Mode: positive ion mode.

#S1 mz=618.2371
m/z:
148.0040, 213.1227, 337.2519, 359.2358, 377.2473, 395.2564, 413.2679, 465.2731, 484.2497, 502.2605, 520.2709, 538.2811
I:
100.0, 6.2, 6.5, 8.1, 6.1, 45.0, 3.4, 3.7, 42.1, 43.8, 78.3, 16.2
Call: Tentatively 3-Sulfocholyltaurine, CC(CCC(=O)NCCS(=O)(=O)O)C1CCC2C3C(O)CC4CC(OS(=O)(=O)O)CCC4(C)C3CC(O)C12C or a related isomer (C26H45NO10S2, [M+Na]+). Estimated probability 0.52. Retention time: 171 s.
Structure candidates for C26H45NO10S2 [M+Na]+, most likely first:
3-Sulfocholyltaurine, CC(CCC(=O)NCCS(=O)(=O)O)C1CCC2C3C(O)CC4CC(OS(=O)(=O)O)CCC4(C)C3CC(O)C12C 0.14
CC(CCC(=O)NCCS(=O)(=O)O)C1CCC2C3C(OS(=O)(=O)O)CC4CC(O)CCC4(C)C3CC(O)C12C 0.09
CC(CCC(=O)NCCS(=O)(=O)O)C1CCC2C3C(OS(=O)(=O)O)C(O)C4CC(O)CCC4(C)C3CCC12C 0.07
other 0.70
Peaks:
m/z 484.2497 C25H40O7S+•
m/z 502.2605 C25H42O8S+•
m/z 520.2709 C26H43NNaO6S+ loss of H2O4S
m/z 538.2811 C26H45NNaO7S+ loss of SO3

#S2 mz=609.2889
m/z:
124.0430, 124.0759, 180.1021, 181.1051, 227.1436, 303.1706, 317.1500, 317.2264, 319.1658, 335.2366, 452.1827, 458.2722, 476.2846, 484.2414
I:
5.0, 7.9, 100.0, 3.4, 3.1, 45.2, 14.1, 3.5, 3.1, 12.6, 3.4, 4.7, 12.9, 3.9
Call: Likely formula C27H45NO9S2 ([M+NH4]+, ion C27H49N2O9S2+). This scan alone may not settle the call. Estimated probability 0.73. Retention time: 196 s.
Structure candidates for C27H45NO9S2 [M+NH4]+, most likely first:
CC(CCC(=O)NCCS(C)(=O)=O)C1CCC2C3C(=O)CC4CC(OS(=O)(=O)O)CCC4(C)C3CC(O)C12C (in silico) 0.10
other 0.90
Peaks:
m/z 124.0430 C3H10NO2S+
m/z 124.0759 C7H10NO+
m/z 180.1021 C10H14NO2+
m/z 303.1706 C17H23N2O3+
m/z 317.1500 C17H21N2O4+
m/z 476.2846 C23H42NO9+

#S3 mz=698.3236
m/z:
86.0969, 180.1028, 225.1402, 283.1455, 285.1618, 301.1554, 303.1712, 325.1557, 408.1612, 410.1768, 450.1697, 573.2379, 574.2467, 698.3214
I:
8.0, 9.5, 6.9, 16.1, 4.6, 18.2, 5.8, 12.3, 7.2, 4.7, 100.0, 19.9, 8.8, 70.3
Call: Tentative composition C35H48N5O8S+. Estimated probability 0.74. Retention time: 173 s.
Structure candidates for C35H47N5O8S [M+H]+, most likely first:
C=CC1=C(C)C(Cc2[nH]c(Cc3[nH]c(CC4NC(=O)C(CC)=C4C)c(C)c3CCC(=O)O)c(CCC(=O)NCCS(=O)(=O)O)c2C)NC1=O (in silico) 0.15
other 0.85
Peaks:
m/z 86.0969 C5H12N+
m/z 180.1028 C10H14NO2+
m/z 283.1455 C17H19N2O2+
m/z 303.1712 C17H23N2O3+
m/z 450.1697 C21H28N3O6S+
m/z 573.2379 C28H37N4O7S+
m/z 698.3214 C35H48N5O8S+ precursor

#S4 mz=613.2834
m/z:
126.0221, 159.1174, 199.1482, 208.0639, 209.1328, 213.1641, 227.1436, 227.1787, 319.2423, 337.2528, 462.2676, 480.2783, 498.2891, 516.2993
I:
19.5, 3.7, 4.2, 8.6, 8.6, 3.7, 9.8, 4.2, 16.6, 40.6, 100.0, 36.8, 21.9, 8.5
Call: The ion is C26H49N2O10S2+. Retention time: 180 s.

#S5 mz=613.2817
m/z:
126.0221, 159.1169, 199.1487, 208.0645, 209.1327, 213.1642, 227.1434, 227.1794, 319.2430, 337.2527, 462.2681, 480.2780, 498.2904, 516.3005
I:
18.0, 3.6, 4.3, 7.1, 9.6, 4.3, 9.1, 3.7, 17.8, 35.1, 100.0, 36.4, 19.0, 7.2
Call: The ion is C26H49N2O10S2+. Estimated probability 0.99. Retention time: 193 s.
Peaks:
m/z 126.0221 C2H8NO3S+
m/z 199.1487 C15H19+
m/z 208.0645 C7H14NO4S+
m/z 213.1642 C16H21+
m/z 227.1434 C16H19O+
m/z 498.2904 C23H48NO6S2+
m/z 516.3005 C26H46NO7S+ loss of H3NO3S

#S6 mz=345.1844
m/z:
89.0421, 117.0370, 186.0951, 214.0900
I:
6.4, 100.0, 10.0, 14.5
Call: Tentative composition C16H29N2O4S+. Another ion of the same compound would help confirm this. Estimated probability 0.67. Retention time: 188 s.
Peaks:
m/z 89.0421 C4H9S+
m/z 117.0370 C5H9OS+
m/z 186.0951 C9H16NOS+
m/z 214.0900 C10H16NO2S+

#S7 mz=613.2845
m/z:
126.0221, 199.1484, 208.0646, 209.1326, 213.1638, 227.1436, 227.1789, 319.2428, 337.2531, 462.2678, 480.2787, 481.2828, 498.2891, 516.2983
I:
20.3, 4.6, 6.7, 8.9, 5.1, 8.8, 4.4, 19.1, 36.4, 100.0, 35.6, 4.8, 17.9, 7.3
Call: The ion is C26H49N2O10S2+. Retention time: 186 s.

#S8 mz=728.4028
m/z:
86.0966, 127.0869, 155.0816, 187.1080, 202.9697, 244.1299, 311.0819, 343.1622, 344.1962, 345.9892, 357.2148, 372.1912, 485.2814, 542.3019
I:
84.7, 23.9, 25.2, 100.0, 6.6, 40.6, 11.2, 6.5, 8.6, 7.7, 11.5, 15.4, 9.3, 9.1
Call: Fragments with one fitting formula: 155.0816 C7H11N2O2+, 127.0869 C6H11N2O+, 86.0966 C5H12N+. Possible markers: 86.0966 (leucine or isoleucine immonium). Formula: undetermined. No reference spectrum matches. Retention time: 187 s.

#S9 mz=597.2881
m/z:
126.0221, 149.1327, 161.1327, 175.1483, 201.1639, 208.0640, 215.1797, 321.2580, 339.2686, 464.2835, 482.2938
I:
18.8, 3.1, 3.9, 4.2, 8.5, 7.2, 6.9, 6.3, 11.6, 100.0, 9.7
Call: The ion is C26H49N2O9S2+. Retention time: 194 s.

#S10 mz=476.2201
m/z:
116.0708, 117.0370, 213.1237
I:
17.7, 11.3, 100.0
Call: Tentative composition C24H34N3O5S+. Estimated probability 0.84. Retention time: 187 s.
Peaks:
m/z 116.0708 C5H10NO2+
m/z 117.0370 C5H9OS+
m/z 213.1237 C10H17N2O3+

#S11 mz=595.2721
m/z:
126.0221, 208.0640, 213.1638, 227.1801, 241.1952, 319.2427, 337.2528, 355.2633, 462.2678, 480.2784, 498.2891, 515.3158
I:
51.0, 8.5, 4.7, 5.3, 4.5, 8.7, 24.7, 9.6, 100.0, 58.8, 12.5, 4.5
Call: Likely formula C26H43NO9S2 ([M+NH4]+, ion C26H47N2O9S2+). Retention time: 191 s.

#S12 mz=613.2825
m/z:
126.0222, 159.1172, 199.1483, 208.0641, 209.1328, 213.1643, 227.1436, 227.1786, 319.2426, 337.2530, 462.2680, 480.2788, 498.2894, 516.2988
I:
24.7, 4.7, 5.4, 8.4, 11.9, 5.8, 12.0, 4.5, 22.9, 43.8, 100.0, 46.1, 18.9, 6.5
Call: The ion is C26H49N2O10S2+. Estimated probability 0.97. Retention time: 177 s.
Peaks:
m/z 126.0222 C2H8NO3S+
m/z 159.1172 C12H15+
m/z 199.1483 C15H19+
m/z 208.0641 C7H14NO4S+
m/z 213.1643 C16H21+
m/z 227.1436 C16H19O+
m/z 480.2788 C22H42NO10+
m/z 516.2988 C26H46NO7S+ loss of H3NO3S

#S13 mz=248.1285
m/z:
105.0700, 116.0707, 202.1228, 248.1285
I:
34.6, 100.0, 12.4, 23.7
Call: [M+H]+ of C14H17NO3; best candidate, uncertain: 1-(3-phenylpropanoyl)pyrrolidine-2-carboxylic acid, O=C(O)C1CCCN1C(=O)CCc1ccccc1. Likely class: Carboxylic acids and derivatives. Estimated probability 0.59. Retention time: 182 s.
Structure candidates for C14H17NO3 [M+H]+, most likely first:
1-(3-phenylpropanoyl)pyrrolidine-2-carboxylic acid, O=C(O)C1CCCN1C(=O)CCc1ccccc1 0.59
other 0.41
Peaks:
m/z 105.0700 C8H9+
m/z 116.0707 C5H10NO2+
m/z 202.1228 C13H16NO+ loss of CH2O2
m/z 248.1285 C14H18NO3+ precursor

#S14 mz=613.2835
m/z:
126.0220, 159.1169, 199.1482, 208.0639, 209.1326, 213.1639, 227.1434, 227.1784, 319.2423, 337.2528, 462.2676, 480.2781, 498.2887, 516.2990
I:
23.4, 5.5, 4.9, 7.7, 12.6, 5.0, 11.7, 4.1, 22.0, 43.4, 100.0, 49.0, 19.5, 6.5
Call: The ion is C26H49N2O10S2+. Likely class: Steroids and steroid derivatives. Estimated probability 0.97. Retention time: 172 s.
Peaks:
m/z 126.0220 C2H8NO3S+
m/z 159.1169 C12H15+
m/z 199.1482 C15H19+
m/z 208.0639 C7H14NO4S+
m/z 213.1639 C16H21+
m/z 227.1434 C16H19O+
m/z 516.2990 C26H46NO7S+ loss of H3NO3S

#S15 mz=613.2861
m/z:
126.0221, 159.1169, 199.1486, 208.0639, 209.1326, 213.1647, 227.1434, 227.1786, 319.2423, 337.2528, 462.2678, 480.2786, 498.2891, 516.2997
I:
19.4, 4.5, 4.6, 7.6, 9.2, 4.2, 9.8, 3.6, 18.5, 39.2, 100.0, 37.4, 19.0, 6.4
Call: The ion is C26H49N2O10S2+. Retention time: 180 s.

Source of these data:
Sample origin: Mus musculus
MS platform: Q Exactive
Material: feces
Study: IHCair BSH mouse fecal QE
